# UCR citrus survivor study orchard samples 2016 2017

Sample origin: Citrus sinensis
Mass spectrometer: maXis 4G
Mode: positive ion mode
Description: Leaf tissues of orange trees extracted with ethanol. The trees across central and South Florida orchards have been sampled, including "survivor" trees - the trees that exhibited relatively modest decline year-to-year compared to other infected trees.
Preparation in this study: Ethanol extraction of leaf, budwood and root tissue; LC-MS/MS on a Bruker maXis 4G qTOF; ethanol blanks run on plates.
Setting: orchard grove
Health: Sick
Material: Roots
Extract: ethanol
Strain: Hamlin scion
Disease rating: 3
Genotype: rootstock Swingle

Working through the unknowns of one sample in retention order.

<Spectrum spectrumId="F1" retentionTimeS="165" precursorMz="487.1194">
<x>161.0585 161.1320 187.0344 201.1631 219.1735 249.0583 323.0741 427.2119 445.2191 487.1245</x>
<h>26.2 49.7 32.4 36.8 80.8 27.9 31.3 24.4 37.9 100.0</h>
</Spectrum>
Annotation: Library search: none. Formula: undetermined. By mass alone: 161.1320 C12H17+.

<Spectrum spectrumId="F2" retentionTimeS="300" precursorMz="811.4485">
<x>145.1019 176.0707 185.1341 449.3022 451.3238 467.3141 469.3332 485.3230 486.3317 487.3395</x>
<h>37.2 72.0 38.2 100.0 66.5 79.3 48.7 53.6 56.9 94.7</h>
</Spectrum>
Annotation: Tentative composition C42H67O15+. Estimated probability 0.77.
Assigned peaks: 145.1019 C11H13+; 449.3022 C30H41O3+; 451.3238 C23H47O8+; 467.3141 C30H43O4+; 485.3230 C30H45O5+; 487.3395 C30H47O5+
Chance of each structure for C42H66O15 [M+H]+: CC1OC(OC2CCC3(C)C(CCC4(C)C3C=CC3=C5CC(C)(C(=O)O)CCC5(CO)C(O)CC34C)C2(C)CO)C(O)C(OC2OC(CO)C(O)C(O)C2O)C1O: 0.14; something else: 0.86

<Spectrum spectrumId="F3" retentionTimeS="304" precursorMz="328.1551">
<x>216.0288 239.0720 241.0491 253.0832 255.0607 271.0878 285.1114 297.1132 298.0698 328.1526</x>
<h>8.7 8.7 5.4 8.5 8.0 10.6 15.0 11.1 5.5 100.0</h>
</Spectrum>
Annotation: Tentative composition C19H22NO4+. Estimated probability 0.85.
Assigned peaks: 216.0288 C11H6NO4+; 241.0491 C14H9O4+ (loss of C5H13N); 253.0832 C16H13O3+ (loss of C3H9NO); 285.1114 C17H17O4+ (loss of C2H5N); 297.1132 C18H17O4+ (loss of CH5N); 328.1526 precursor

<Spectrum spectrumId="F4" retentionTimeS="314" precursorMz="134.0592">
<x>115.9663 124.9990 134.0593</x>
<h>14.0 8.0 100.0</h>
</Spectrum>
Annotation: Ion formula C8H8NO+; adduct and structure open. This scan alone may not settle the call.

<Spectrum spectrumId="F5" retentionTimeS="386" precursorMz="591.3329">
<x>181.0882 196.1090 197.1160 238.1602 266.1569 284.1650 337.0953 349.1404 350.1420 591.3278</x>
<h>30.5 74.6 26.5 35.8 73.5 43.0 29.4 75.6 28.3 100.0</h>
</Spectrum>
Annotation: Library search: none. Formula: undetermined.

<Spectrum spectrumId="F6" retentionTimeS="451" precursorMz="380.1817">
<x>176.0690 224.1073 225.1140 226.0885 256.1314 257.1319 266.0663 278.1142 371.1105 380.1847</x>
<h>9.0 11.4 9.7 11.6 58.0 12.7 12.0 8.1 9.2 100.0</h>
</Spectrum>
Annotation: Likely formula C21H27NO4 ([M+Na]+, ion C21H27NNaO4+). Likely class: Quinolines and derivatives. This scan alone may not settle the call. Estimated probability 0.88.
Assigned peaks: 224.1073 C15H14NO+; 380.1847 precursor

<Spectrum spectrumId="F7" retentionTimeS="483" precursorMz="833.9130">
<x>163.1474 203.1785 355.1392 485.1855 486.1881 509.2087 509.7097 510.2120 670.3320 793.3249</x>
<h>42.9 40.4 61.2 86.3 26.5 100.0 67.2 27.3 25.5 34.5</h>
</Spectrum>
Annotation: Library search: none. Formula: undetermined. By mass alone: 163.1474 C12H19+.

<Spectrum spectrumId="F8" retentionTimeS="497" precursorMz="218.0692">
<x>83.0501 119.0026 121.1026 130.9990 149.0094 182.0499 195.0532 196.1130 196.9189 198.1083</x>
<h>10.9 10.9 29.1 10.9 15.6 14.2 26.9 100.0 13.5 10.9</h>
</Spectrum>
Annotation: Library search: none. Formula: undetermined. By mass alone: 83.0501 C5H7O+.

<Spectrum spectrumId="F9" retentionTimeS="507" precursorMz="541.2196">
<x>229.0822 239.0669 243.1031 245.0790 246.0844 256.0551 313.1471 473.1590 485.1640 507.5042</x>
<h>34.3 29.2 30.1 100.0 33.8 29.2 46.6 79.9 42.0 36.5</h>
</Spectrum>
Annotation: Ion formula C33H33O7+; adduct and structure open. This scan alone may not settle the call. Much of the strong signal is not assigned to this ion.

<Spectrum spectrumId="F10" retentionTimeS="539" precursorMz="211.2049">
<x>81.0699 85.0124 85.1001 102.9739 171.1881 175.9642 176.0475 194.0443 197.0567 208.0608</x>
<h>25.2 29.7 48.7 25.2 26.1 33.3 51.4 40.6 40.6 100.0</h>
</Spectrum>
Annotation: Tentative composition C14H27O+. This ion alone may not settle the call. Much of the strong signal is not assigned to this ion.

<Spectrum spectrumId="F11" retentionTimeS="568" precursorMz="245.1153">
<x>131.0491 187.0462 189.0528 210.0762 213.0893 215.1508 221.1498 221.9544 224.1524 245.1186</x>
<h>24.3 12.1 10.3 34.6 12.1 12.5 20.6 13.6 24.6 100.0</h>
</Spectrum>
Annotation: Ion formula C15H17O3+; adduct and structure open. This scan alone may not settle the call.

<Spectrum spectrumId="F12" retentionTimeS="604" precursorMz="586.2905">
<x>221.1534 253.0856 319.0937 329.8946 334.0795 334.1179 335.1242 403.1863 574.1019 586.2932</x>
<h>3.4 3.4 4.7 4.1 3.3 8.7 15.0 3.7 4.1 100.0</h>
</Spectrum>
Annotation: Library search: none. Ranked ion formulas (unconfirmed): C30H46NNaO7P+, score 0.19.
